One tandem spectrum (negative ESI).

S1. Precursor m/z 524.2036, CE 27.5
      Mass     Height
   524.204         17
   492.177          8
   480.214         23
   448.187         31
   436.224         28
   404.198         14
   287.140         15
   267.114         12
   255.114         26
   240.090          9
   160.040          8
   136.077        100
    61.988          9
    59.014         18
Low-mass fragments fit 136.077 C8H10NO-, 59.014 C2H3O2-. No confident formula. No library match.

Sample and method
Source given for the study: Sedum alfredii
Mass spectrometer: Q Exactive
Project: Reference metabolome of Sedum alfredii, several tissues, redundant spectra removed
